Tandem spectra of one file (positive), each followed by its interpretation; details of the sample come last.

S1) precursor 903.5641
**medium [5 to 20%]** 182.005, 221.086 [C6H13N4O5+], 359.048, 513.215, 516.267, 520.226 [C32H30N3O4+], 521.253, 533.269 [C36H37O4+], 560.229, 576.280, 578.268 [C35H36N3O5+], 593.266 [C36H37N2O6+], 662.315, 663.293, 851.528 [C51H71N4O7+ (loss of C4H4)], 872.561, 883.510, 883.575, 884.529, 900.331
**tall [over 20%]** 515.245, 575.276, 591.258 [C35H35N4O5+], 592.256, 592.313 [C37H42N3O4+], 661.304 [C39H41N4O6+], 901.569, 903.561 [precursor]
ID: Ion formula probably C55H75N4O7+. This spectrum alone may not be enough to confirm it. Confidence 0.53. Elutes at 11.0 min.

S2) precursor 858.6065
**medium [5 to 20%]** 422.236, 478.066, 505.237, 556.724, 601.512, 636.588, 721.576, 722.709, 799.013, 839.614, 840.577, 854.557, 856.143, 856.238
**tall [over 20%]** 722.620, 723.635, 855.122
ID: Ion formula probably C50H85NO8P+. This scan alone may not settle the call. Elutes at 11.6 min.

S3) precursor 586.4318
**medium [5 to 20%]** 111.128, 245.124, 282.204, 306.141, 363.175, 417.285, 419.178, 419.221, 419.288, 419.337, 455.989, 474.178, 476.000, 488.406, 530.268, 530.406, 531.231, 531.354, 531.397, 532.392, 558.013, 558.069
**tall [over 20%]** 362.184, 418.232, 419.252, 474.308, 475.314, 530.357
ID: Ion formula probably C36H61NO3P+. This scan alone may not settle the call. Some main peaks are unassigned, so the spectrum may be mixed. Elutes at 9.8 min.

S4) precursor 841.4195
**medium [5 to 20%]** 107.025, 107.048 [C7H7O+], 108.057, 117.056, 159.078, 162.801, 163.124, 205.119, 206.117, 219.160 [C11H23O4+], 394.205, 394.267, 415.169 [C30H23O2+], 457.153, 563.103, 563.139, 563.354, 565.241 [C32H37O9+], 620.310, 712.264, 767.333, 779.658, 784.236
**tall [over 20%]** 563.210 [C28H35O12+], 564.237, 619.282, 620.260, 675.344 [C47H47O4+ (loss of C2H14O8)]
ID: Ion formula probably C49H61O12+. This scan alone may not settle the call. Confidence 0.74. Elutes at 9.8 min.
Possible structures for C49H60O12 [M+H]+ (probability): 0.23 CC(C)(C)c1cc(CCC(=O)OCC(COC(=O)CCc2ccc(O)cc2)(COC(=O)CCc2ccc(O)cc2)COC(=O)CCc2ccc(O)cc2)cc(C(C)(C)C)c1O; 0.77 not listed

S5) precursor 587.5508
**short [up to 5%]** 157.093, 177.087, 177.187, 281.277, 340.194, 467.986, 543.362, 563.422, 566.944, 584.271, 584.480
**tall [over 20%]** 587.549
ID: Composition C36H72N2NaO2+; not identified further. Another ion of the same compound would help confirm this. Elutes at 11.4 min.

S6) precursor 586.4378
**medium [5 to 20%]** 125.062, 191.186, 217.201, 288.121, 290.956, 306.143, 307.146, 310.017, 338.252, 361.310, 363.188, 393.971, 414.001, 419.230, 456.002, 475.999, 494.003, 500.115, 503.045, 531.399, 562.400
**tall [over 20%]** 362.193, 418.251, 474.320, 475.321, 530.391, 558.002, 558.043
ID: Ion formula probably C36H61NO3P+. This scan alone may not settle the call. Some main peaks are unassigned, so the spectrum may be mixed. Elutes at 9.8 min.

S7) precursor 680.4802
**short [up to 5%]** 273.216, 353.184 [C19H30O4P+], 439.245, 466.399, 495.453, 499.406, 522.872, 553.347 [C34H50O4P+ (loss of C8H17N)], 589.287, 678.506
**medium [5 to 20%]** 275.179 [C21H23+], 440.200, 458.987, 495.152, 497.275, 608.398, 609.398, 663.378, 664.467, 665.496, 677.424
**tall [over 20%]** 439.200 [C26H32O4P+], 495.267 [C30H40O4P+ (loss of C12H27N)], 496.275, 551.329 [C34H48O4P+ (loss of C8H19N)], 552.338, 607.392 [C38H56O4P+ (loss of C4H11N)], 663.451 [C42H64O4P+ (loss of NH3)]
ID: [M+NH4]+ of C42H63O4P, probably Tris(2,4-di-tert-butylphenyl)phosphate, CC(C)(C)c1ccc(OP(=O)(Oc2ccc(C(C)(C)C)cc2C(C)(C)C)Oc2ccc(C(C)(C)C)cc2C(C)(C)C)c(C(C)(C)C)c1. Likely class: Organic phosphoric acids and derivatives. Confidence 0.77. Elutes at 10.4 min.
Possible structures for C42H63O4P [M+NH4]+ (probability): 0.77 Tris(2,4-di-tert-butylphenyl)phosphate, CC(C)(C)c1ccc(OP(=O)(Oc2ccc(C(C)(C)C)cc2C(C)(C)C)Oc2ccc(C(C)(C)C)cc2C(C)(C)C)c(C(C)(C)C)c1; 0.23 not listed

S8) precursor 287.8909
**medium [5 to 20%]** 116.979, 156.880, 158.869, 160.858, 170.870, 179.876, 187.114, 188.881, 196.900 [C3H4Cl2KOS+ (loss of CHNO4)], 198.924, 201.867, 201.879, 202.875, 214.900, 218.873, 219.883, 228.872, 228.903, 233.875, 238.874, 238.922, 246.863 [C2H2Cl2KO5S+ (loss of C2H3N)]
**tall [over 20%]** 128.874, 172.863 [Cl2KO2S+ (loss of C4H5NO3)], 190.873, 200.872, 208.885, 226.895
ID: Ion formula probably C4H5Cl2KNO5S+. This scan alone may not settle the call. Confidence 0.72. Elutes at 12.5 min.

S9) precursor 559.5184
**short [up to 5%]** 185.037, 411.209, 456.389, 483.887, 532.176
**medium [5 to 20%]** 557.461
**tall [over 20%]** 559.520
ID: Ion formula probably C34H68N2NaO2+. Another ion of the same compound would help confirm this. Elutes at 10.4 min.

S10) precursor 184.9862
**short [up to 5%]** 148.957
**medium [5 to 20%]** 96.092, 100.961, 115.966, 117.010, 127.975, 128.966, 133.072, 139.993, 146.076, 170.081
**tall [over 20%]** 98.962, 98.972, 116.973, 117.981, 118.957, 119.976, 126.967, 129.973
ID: Likely inorganic or metal-containing ion. This scan alone may not settle the call. Confidence 0.76. Elutes at 12.3 min.

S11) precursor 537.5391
**short [up to 5%]** 116.968, 193.008, 197.110, 201.845, 203.020, 217.877, 254.265, 273.854, 284.114, 287.910, 310.282, 310.319, 349.395, 363.771, 379.789, 453.328, 477.475
**medium [5 to 20%]** 281.291, 283.284, 300.311
**tall [over 20%]** 282.280 [C18H36NO+], 299.308
ID: Ion C34H69N2O2+, likely [M+H]+ of C34H68N2O2; structure open. This scan alone may not settle the call. Confidence 0.92. Elutes at 10.4 min.
Possible structures for C34H68N2O2 [M+H]+ (probability): 0.45 N-[2-(hexadecanoylamino)ethyl]hexadecanamide, CCCCCCCCCCCCCCCC(=O)NCCNC(=O)CCCCCCCCCCCCCCC; 0.55 not listed

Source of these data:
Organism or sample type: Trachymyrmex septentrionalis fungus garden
Instrument: maXis
Run details: material: fungus garden; extract: DCM:MeOH 2:1; method: C18 UHPLC, maXis Q-TOF ESI
Project: 20180213 NSF FGA metadata MassIVE
Tags: Fungus-growing Ants, Trachymyrmex septentrionalis
MassIVE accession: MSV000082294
